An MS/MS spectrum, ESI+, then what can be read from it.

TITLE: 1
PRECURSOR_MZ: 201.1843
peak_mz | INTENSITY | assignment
81.067 | 0.02 | 
83.049 | 0.03 | C5H7O+ (C7H18O lost)
83.086 | 0.04 | C6H11+ (C6H14O2 lost)
85.100 | 0.03 | C6H13+ (C6H12O2 lost)
87.045 | 0.01 | C4H7O2+ (C8H18 lost)
89.059 | 0.15 | 
93.067 | 0.01 | 
95.083 | 0.02 | 
97.064 | 0.01 | C6H9O+ (C6H16O lost)
98.066 | 0.01 | 
101.058 | 0.03 | C5H9O2+ (C7H16 lost)
103.073 | 0.06 | 
104.077 | 0.01 | 
115.118 | 0.01 | 
116.000 | 0.01 | 
117.090 | 0.04 | C6H13O2+ (C6H12 lost)
121.080 | 0.01 | 
125.092 | 0.02 | 
131.107 | 0.04 | C7H15O2+ (C5H10 lost)
135.116 | 0.02 | C10H15+ (C2H10O2 lost)
159.141 | 0.01 | 
163.146 | 0.03 | 
167.829 | 0.01 | 
172.122 | 0.01 | 
181.157 | 0.05 | 
184.170 | 0.01 | 
195.036 | 0.01 | 
201.185 | 1.00 | C12H25O2+ precursor
END
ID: Probably FA 12:0, C12H24O2, as [M+H]+. Confidence 0.83. It comes off at 312 s.

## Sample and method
Species: Homo sapiens
Instrument: maXis
Study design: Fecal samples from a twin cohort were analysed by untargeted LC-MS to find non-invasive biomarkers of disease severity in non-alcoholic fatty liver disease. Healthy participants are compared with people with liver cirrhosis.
This injection: method: reverse phase C18, ESI positive, maXis II; material: feces; extract: methanol-water (1:1); clinical group: healthy
Study: twin study
Tags: fecal, NAFLD, twins
Accession: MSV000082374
